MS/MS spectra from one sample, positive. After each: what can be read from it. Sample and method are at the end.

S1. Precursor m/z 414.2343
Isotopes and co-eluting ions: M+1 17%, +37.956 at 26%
70.0650 (100) C4H8N+
72.0806 (31) C4H10N+
127.0864 (34) C6H11N2O+
143.1175 (12) C7H15N2O+
155.0816 (22) C7H11N2O2+
187.1074 (26) C8H15N2O3+
244.1288 (14) C10H18N3O4+
Assignment: [M+H]+ of C18H31N5O6; a weak lead is CC(N)C(=O)NC(C(=O)NCC(=O)N1CCCC1C(=O)NC(C)C(=O)O)C(C)C or something close to it. Class: Polypeptides. tR 7.8 min. Energy setting: 50.
Candidates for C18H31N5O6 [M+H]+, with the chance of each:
CC(N)C(=O)NC(C(=O)NCC(=O)N1CCCC1C(=O)NC(C)C(=O)O)C(C)C 39%
CC(NC(=O)C1CCCN1C(=O)CNC(=O)C(C)NC(=O)C(N)C(C)C)C(=O)O (in silico) 3%
something else 58%

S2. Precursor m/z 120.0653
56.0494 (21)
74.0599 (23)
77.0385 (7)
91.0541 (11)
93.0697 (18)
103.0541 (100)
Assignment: Composition C4H10NO3+; not identified further. The spectrum may be mixed. tR 7.7 min. Energy setting: 50.

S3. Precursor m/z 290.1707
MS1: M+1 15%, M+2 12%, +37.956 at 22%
70.0652 (19) C4H8N+
72.0808 (30) C4H10N+
73.0837 (9)
74.0601 (22) C3H8NO+
98.0603 (29) C5H8NO+
98.0962 (100) C6H12N+
101.0713 (10) C4H9N2O+
173.1288 (12) C8H17N2O2+
174.1319 (33)
240.0871 (8)
263.1680 (8)
Assignment: Best ion formula, uncertain: C12H24N3O5+. tR 7.8 min. Energy setting: 50.

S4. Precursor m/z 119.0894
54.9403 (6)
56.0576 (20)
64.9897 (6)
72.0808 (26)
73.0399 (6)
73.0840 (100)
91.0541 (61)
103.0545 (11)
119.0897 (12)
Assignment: Neutral losses: CH2O2 to 73.0840. No formula scored well. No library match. tR 7.7 min. Energy setting: 50.

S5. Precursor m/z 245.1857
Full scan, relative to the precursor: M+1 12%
69.0698 (8) C5H9+
70.0650 (13) C4H8N+
86.0963 (100) C5H12N+
Assignment: [M+H]+ of C12H24N2O3; a weak lead is H-Leu-Ile-OH, CCC(C)C(NC(=O)C(N)CC(C)C)C(=O)O or something close to it. Class: Carboxylic acids and derivatives. tR 7.7 min. Energy setting: 50.

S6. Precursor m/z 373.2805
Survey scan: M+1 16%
70.0650 (18) C4H8N+
84.0806 (100) C5H10N+
86.0963 (19) C5H12N+
129.1021 (46) C6H13N2O+
197.1646 (7) C11H21N2O+
Assignment: [M+H]+ of C18H36N4O4; a weak lead is Leu-Lys-Leu, CC(C)CC(N)C(=O)NC(CCCCN)C(=O)NC(CC(C)C)C(=O)O or something close to it. Class: Polypeptides. tR 7.8 min. Energy setting: 50.

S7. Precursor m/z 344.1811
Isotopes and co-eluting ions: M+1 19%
70.0650 (100) C4H8N+
72.0807 (10) C4H10N+
86.0963 (10) C5H12N+
169.1338 (12) C9H17N2O+
Assignment: Likely Pro-Val-Glu, CC(C)C(NC(=O)C1CCCN1)C(=O)NC(CCC(=O)O)C(=O)O or a close isomer (C15H25N3O6, [M+H]+). tR 7.7 min. Energy setting: 50.
Candidates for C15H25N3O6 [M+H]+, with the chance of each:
Pro-Val-Glu, CC(C)C(NC(=O)C1CCCN1)C(=O)NC(CCC(=O)O)C(=O)O 73%
something else 27%

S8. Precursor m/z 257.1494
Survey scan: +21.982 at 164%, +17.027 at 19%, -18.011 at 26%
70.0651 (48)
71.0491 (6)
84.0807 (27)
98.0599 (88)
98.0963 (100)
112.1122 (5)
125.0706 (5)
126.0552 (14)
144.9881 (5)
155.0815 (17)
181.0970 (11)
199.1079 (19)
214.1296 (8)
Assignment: By mass alone: 155.0815 C7H11N2O2+, 126.0552 C6H8NO2+, 125.0706 C6H9N2O+, 98.0963 C6H12N+, 98.0599 C5H8NO+, 84.0807 C5H10N+, 71.0491 C4H7O+, 70.0651 C4H8N+. Often a marker: 84.0807 (lysine or pipecolate immonium), 70.0651 (proline immonium); isomers are possible. No formula scored well. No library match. tR 7.8 min. Energy setting: 50.

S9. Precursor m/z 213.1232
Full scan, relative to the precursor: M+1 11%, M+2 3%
70.0650 (100) C4H8N+
72.0807 (4) C4H10N+
85.0395 (5) C3H5N2O+
98.0599 (4) C5H8NO+
99.0633 (4)
128.0901 (7)
155.0816 (7) C7H11N2O2+
156.0850 (23)
Assignment: Likely formula C10H16N2O3 ([M+H]+, ion C10H17N2O3+). Class: Carboxylic acids and derivatives. tR 7.7 min. Energy setting: 50.

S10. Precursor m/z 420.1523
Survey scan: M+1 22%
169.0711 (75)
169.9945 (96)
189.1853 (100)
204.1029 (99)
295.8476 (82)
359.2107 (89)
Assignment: Composition C18H27KN3O6+; not identified further. This ion alone may not settle the call. tR 7.8 min. Energy setting: 50.

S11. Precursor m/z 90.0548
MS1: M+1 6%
44.0494 (100) C2H6N+
90.0549 (5) C3H8NO2+ precursor
Assignment: [M+H]+ of C3H7NO2; best candidate, uncertain: Alanine, CC(N)C(=O)O. Class: Carboxylic acids and derivatives. tR 7.7 min. Energy setting: 50.
Candidates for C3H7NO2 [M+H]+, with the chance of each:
Alanine, CC(N)C(=O)O 51%
Sarcosine, CNCC(=O)O 13%
something else 36%

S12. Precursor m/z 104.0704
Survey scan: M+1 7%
45.0336 (5) C2H5O+
56.0494 (80) C3H6N+
58.0650 (79) C3H8N+
61.0106 (100)
69.0335 (5) C4H5O+
86.0601 (4) C4H8NO+
87.0441 (16) C4H7O2+
104.0707 (8) C4H10NO2+ precursor
Assignment: Likely formula C4H9NO2 ([M+H]+, ion C4H10NO2+). tR 7.8 min. Energy setting: 50.
Candidates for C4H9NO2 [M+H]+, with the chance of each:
(3-aminooxetan-3-yl)methanol, NC1(CO)COC1 11%
something else 89%

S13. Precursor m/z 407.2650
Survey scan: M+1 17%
70.0649 (4) C4H8N+
84.0806 (100) C5H10N+
86.0963 (18) C5H12N+
120.0804 (22) C8H10N+
129.1021 (46) C6H13N2O+
197.1646 (4) C11H21N2O+
Assignment: [M+H]+ of C21H34N4O4; a weak lead is phenylalanylleucyllysine, CC(C)CC(NC(=O)C(N)Cc1ccccc1)C(=O)NC(CCCCN)C(=O)O or something close to it. Class: Polypeptides. tR 7.8 min. Energy setting: 50.
Candidates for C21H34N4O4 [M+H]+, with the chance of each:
phenylalanylleucyllysine, CC(C)CC(NC(=O)C(N)Cc1ccccc1)C(=O)NC(CCCCN)C(=O)O 64%
FIK, CCC(C)C(NC(=O)C(N)Cc1ccccc1)C(=O)NC(CCCCN)C(=O)O 4%
something else 32%

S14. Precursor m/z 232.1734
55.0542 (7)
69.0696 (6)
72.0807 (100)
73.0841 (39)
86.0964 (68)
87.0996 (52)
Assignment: [M+H]+ of C11H22N2O3; a weak lead is ValylIsoleucine, CCC(C)C(NC(=O)C(N)C(C)C)C(=O)O or something close to it. Class: Carboxylic acids and derivatives. What was isolated is the M+1 isotope of that ion. tR 7.8 min. Energy setting: 50.

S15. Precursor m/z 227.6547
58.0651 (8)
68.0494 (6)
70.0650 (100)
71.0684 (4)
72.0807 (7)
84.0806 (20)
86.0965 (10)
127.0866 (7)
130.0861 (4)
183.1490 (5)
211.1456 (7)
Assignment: No formula scored well. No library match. tR 7.7 min. Energy setting: 50.

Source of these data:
Species: Escherichia coli
MS platform: Thermo Orbitrap Exploris 240
Material: culture supernatant
Time: 2 h
Treatment: untreated growth control
Strain: clinical isolate
Run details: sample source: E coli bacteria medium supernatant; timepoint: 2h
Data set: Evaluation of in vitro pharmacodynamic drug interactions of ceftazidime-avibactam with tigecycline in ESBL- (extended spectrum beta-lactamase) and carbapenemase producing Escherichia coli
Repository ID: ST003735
